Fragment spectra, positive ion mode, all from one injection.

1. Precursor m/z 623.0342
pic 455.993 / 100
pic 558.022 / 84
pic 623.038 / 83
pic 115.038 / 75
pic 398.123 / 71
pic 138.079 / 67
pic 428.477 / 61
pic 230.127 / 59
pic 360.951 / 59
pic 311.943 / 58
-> By mass alone: 115.038 C5H7O3+. No confident formula. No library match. It comes off at 167 s.

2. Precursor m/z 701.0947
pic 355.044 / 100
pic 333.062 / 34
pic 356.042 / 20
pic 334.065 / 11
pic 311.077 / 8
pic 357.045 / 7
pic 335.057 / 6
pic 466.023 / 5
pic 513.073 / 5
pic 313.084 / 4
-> Tentative formulas, best first: C29H26NaO19+, score 0.18. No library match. It comes off at 262 s.

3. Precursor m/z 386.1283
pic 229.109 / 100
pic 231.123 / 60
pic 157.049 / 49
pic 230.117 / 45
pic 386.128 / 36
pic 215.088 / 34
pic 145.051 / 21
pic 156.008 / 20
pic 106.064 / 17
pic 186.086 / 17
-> Ion formula probably C18H20N5O3S+. It comes off at 350 s.
Chance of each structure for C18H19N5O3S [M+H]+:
COc1ccc(C)c(Nc2nccnc2NS(=O)(=O)c2cccc(N)c2)c1: 0.31
Nc1ccc(S(=O)(=O)Nc2nc3ccccc3nc2N2CCOCC2)cc1: 0.09
other: 0.60
Annotated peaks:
106.064: C7H8N+
145.051: C7H5N4+
186.086: C7H12N3O3+
215.088: C14H15S+
230.117: C14H16NO2+
231.123: C12H15N4O+
386.128: precursor

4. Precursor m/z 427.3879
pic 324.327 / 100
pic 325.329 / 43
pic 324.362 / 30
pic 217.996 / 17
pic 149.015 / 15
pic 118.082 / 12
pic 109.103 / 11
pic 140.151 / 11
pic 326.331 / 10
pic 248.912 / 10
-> C25H51N2O3+; most likely C25H50N2O3 as [M+H]+. No structure assigned. It comes off at 444 s.
Chance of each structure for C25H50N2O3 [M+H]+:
carboxymethyl-dimethyl-[3-(octadecanoylamino)propyl]azanium, CCCCCCCCCCCCCCCCCC(=O)NCCC[N+](C)(C)CC(=O)[O-]: 0.38
CC(C)CCCCCCCCCCCCCCC(=O)NCCC[N+](C)(C)CC(=O)[O-]: 0.06
other: 0.56
Annotated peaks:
324.327: C21H42NO+
324.362: C22H46N+

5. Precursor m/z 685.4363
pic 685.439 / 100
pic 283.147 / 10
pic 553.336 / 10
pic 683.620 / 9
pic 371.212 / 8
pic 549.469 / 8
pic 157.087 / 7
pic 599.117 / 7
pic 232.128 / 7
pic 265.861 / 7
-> Ion formula probably C42H63NaO4P+. This ion alone may not settle the call. It comes off at 508 s.

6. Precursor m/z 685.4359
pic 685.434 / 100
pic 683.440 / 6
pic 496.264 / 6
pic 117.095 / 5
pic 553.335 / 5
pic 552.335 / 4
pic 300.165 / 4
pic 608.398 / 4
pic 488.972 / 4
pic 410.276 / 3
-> Composition C42H63NaO4P+; not identified further. This ion alone may not settle the call. It comes off at 526 s.

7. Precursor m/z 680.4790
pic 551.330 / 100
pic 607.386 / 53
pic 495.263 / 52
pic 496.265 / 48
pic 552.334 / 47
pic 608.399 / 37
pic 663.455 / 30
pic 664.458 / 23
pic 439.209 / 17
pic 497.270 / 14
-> [M+NH4]+ of C42H63O4P; best candidate, uncertain: Tris(2,4-di-tert-butylphenyl)phosphate, CC(C)(C)c1ccc(OP(=O)(Oc2ccc(C(C)(C)C)cc2C(C)(C)C)Oc2ccc(C(C)(C)C)cc2C(C)(C)C)c(C(C)(C)C)c1. It comes off at 529 s.
Chance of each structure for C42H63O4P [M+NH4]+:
Tris(2,4-di-tert-butylphenyl)phosphate, CC(C)(C)c1ccc(OP(=O)(Oc2ccc(C(C)(C)C)cc2C(C)(C)C)Oc2ccc(C(C)(C)C)cc2C(C)(C)C)c(C(C)(C)C)c1: 0.60
other: 0.40
Annotated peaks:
495.263: C30H40O4P+
551.330: C34H48O4P+
607.386: C38H56O4P+ loss of C4H11N
663.455: C42H64O4P+ loss of NH3

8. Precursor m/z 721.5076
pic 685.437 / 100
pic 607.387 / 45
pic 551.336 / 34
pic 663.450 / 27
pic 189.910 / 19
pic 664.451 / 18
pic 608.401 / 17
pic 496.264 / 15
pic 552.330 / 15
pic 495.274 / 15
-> Ion formula probably C44H70N2O4P+. This ion alone may not settle the call. Some main peaks are unassigned, so the spectrum may be mixed. It comes off at 562 s.

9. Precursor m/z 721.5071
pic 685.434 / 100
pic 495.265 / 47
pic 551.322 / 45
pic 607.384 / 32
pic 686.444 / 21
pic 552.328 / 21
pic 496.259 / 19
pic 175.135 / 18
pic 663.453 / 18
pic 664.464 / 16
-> Ion formula probably C44H70N2O4P+. This ion alone may not settle the call. It comes off at 569 s.

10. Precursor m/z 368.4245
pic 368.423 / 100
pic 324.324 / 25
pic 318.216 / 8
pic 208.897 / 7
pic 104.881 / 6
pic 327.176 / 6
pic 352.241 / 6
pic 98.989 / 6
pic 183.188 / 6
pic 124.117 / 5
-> Ion formula probably C25H54N+. A better scan would help confirm this. It comes off at 596 s.

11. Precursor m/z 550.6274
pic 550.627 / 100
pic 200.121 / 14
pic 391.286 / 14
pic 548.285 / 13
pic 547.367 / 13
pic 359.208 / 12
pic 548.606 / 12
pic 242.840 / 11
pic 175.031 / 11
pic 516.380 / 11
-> Ion formula probably C38H80N+. Some main peaks are unassigned, so the spectrum may be mixed. It comes off at 617 s.

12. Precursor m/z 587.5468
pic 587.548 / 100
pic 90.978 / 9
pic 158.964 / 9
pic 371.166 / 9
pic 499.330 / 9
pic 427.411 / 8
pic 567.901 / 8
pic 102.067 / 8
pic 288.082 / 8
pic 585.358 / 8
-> Ion formula probably C36H72N2NaO2+. This ion alone may not settle the call. It comes off at 630 s.

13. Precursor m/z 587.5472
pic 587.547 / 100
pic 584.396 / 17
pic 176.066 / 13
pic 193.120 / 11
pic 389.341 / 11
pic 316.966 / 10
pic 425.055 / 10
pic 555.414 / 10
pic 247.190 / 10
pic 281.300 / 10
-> Composition C36H72N2NaO2+; not identified further. This ion alone may not settle the call. It comes off at 631 s.

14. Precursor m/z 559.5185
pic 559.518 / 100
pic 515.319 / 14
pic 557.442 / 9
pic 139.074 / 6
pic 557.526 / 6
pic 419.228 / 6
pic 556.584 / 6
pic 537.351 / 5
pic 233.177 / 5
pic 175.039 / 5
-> Composition C34H68N2NaO2+; not identified further. This ion alone may not settle the call. It comes off at 638 s.

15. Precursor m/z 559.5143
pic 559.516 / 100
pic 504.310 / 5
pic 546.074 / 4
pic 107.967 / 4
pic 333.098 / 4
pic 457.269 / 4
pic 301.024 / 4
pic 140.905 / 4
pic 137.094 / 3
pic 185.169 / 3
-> Ion formula probably C34H68N2NaO2+. This ion alone may not settle the call. It comes off at 639 s.

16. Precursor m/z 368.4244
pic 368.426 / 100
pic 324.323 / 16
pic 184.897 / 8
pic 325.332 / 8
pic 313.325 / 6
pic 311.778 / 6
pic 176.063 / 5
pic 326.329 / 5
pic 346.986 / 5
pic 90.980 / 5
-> Ion formula probably C25H54N+. A better scan would help confirm this. It comes off at 660 s.

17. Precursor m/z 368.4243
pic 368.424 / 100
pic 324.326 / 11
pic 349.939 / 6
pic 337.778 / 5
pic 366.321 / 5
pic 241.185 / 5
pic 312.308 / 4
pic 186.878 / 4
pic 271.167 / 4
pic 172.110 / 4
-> Ion formula probably C25H54N+. A better scan would help confirm this. It comes off at 726 s.

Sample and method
Organism listed for the study: Homo sapiens
Acquired on: maXis
Preparation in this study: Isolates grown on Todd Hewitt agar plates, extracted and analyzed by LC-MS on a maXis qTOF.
Study: CF Strains Todd Hewitt Agar
Keywords: Cystic fibrosis, bacterial isolates
MassIVE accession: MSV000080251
